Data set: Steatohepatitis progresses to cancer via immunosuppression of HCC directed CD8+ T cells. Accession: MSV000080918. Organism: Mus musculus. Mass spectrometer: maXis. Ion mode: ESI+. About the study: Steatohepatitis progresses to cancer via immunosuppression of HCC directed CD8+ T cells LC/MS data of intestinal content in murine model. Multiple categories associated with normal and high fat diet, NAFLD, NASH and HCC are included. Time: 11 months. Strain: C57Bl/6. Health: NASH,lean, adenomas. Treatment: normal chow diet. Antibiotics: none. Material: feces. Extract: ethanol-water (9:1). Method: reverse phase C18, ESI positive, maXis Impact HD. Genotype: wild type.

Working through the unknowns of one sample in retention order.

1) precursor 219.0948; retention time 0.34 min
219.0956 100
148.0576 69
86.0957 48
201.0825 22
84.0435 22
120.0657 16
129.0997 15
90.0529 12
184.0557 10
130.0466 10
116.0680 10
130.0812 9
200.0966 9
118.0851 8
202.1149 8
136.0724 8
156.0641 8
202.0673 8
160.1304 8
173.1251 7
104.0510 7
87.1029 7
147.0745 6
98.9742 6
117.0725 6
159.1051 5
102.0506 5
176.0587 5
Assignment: Neutral losses: NH3 to 202.0673, C5H7NO3 to 90.0529. Low-mass fragments fit 147.0745 C5H11N2O3+, 118.0851 C5H12NO2+, 84.0435 C4H6NO+. Formula: undetermined. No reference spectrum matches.

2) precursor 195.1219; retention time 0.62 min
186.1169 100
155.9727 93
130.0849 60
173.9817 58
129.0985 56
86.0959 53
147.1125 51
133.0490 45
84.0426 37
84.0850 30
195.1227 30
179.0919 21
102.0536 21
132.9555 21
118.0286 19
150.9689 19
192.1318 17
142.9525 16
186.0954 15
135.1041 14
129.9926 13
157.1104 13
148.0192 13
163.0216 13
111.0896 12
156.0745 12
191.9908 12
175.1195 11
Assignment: Low-mass fragments fit 86.0959 C5H12N+. Formula: undetermined. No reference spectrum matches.

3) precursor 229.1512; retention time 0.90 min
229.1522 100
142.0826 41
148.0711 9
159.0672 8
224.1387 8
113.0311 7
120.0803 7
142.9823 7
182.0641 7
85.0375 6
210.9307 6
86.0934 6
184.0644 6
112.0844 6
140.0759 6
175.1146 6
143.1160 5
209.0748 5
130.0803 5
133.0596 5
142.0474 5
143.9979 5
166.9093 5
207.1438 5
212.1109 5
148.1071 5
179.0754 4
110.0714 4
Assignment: Formula: undetermined. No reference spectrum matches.

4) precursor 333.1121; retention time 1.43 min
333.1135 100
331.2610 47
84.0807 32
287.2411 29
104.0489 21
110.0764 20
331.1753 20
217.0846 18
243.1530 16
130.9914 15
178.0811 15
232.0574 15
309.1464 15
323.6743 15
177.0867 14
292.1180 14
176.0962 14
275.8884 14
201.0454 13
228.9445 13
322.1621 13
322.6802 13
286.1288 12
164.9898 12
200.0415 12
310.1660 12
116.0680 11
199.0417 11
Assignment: Low-mass fragments fit 104.0489 C7H6N+, 84.0807 C5H10N+. Formula: undetermined. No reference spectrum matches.

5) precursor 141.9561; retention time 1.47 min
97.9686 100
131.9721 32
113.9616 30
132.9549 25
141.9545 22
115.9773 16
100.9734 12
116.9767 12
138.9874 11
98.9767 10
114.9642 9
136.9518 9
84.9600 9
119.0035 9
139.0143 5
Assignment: Reads as inorganic or metal-containing ion. Estimated probability 0.80.

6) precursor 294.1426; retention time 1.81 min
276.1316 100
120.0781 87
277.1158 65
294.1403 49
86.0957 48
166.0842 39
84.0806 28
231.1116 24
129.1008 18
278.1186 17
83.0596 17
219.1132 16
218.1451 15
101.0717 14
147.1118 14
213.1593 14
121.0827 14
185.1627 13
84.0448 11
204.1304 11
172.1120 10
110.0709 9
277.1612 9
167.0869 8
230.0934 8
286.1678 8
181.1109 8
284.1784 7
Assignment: [M+H]+ of C14H19N3O4; a weak lead is Gln-Phe, NC(=O)CCC(N)C(=O)NC(Cc1ccccc1)C(=O)O or something close to it. Class: Carboxylic acids and derivatives. Estimated probability 0.65.
Peaks:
- 294.1403: precursor
- 277.1158: C14H17N2O4+ loss of NH3
- 276.1316: C14H18N3O3+ loss of H2O
- 231.1116: C13H15N2O2+ loss of CH5NO2
- 166.0842: C9H12NO2+
- 147.1118: C6H15N2O2+
- 129.1008: C6H13N2O+
- 110.0709: C5H8N3+
- 86.0957: C5H12N+
- 84.0806: C5H10N+
- 83.0596: C4H7N2+
Structure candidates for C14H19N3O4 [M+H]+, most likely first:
- Gln-Phe, NC(=O)CCC(N)C(=O)NC(Cc1ccccc1)C(=O)O 65%
- other 35%

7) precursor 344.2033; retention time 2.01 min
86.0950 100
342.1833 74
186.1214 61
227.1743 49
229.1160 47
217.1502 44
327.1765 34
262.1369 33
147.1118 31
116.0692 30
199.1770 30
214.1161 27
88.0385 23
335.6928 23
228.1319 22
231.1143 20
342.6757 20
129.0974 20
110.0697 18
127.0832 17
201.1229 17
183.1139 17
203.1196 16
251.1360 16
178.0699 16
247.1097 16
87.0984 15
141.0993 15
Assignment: Neutral losses: NH3 to 327.1765. Low-mass fragments fit 116.0692 C5H10NO2+, 110.0697 C5H8N3+, 88.0385 C3H6NO2+, 86.0950 C5H12N+. Formula: undetermined. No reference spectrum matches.

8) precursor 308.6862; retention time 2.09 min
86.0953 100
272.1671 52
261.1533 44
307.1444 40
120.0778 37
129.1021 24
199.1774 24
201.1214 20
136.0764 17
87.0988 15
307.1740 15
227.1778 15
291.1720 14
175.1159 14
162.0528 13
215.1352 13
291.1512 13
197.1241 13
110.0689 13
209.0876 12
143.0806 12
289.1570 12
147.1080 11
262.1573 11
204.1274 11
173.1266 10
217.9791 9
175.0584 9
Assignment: Low-mass fragments fit 86.0953 C5H12N+. Formula: undetermined. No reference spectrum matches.

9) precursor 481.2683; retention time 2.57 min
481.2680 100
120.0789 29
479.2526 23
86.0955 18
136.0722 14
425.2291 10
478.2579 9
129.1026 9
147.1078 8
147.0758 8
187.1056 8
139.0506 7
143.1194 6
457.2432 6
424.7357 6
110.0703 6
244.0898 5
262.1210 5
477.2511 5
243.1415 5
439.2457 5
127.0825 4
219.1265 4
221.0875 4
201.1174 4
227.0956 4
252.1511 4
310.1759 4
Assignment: Low-mass fragments fit 86.0955 C5H12N+. Formula: undetermined. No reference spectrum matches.

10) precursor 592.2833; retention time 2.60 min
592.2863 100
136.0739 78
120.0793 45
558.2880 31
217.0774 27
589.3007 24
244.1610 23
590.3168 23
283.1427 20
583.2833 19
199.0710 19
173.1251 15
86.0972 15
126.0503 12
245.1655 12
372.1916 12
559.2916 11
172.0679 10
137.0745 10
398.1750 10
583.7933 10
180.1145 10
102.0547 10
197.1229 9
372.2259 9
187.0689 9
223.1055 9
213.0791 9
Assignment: Low-mass fragments fit 120.0793 C8H10N+, 102.0547 C4H8NO2+. Formula: undetermined. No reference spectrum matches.

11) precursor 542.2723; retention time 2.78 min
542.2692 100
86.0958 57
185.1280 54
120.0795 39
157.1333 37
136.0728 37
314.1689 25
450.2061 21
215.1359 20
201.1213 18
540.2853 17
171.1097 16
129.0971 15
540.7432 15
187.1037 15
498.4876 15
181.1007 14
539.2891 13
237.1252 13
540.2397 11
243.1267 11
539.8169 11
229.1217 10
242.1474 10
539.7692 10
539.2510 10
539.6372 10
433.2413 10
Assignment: Low-mass fragments fit 157.1333 C8H17N2O+, 120.0795 C8H10N+, 86.0958 C5H12N+. Formula: undetermined. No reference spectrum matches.

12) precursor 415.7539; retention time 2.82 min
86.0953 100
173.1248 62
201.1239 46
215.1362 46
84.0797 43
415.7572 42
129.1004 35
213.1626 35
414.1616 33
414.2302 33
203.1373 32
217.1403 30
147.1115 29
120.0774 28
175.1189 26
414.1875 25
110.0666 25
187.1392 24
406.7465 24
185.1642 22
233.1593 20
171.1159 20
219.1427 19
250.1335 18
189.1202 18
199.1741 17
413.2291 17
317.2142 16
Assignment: Low-mass fragments fit 171.1159 C13H15+, 86.0953 C5H12N+, 84.0797 C5H10N+. Formula: undetermined. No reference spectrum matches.

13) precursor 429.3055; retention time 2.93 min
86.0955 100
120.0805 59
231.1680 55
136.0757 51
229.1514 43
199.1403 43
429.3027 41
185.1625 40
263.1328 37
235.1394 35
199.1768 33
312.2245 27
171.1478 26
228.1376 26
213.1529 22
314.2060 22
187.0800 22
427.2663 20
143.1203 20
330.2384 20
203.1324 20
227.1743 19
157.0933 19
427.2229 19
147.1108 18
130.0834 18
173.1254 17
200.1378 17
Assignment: Tentative composition C21H41N4O5+. Estimated probability 0.52.
Peaks:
- 429.3027: precursor
- 312.2245: C16H30N3O3+
- 263.1328: C9H19N4O5+
- 231.1680: C11H23N2O3+
- 229.1514: C11H21N2O3+
- 228.1376: C15H18NO+
- 227.1743: C12H23N2O2+
- 200.1378: C9H18N3O2+
- 187.0800: C6H11N4O3+
- 185.1625: C10H21N2O+
- 171.1478: C9H19N2O+
- 147.1108: C6H15N2O2+
- 120.0805: C8H10N+
- 86.0955: C5H12N+

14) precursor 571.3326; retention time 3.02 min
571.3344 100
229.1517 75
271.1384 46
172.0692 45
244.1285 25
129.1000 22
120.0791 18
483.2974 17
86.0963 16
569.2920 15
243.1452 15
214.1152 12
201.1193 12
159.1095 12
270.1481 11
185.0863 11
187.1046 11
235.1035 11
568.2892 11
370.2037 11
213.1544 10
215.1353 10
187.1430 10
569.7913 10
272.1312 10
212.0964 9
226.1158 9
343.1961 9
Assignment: Low-mass fragments fit 172.0692 C6H10N3O3+, 120.0791 C8H10N+, 86.0963 C5H12N+. Formula: undetermined. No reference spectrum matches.

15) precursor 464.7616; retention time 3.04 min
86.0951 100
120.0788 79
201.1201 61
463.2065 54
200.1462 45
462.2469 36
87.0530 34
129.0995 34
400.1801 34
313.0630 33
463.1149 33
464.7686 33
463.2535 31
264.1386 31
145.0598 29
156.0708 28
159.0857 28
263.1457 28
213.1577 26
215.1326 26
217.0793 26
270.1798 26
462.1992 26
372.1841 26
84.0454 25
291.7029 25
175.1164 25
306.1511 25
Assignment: Low-mass fragments fit 86.0951 C5H12N+. Formula: undetermined. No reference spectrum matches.
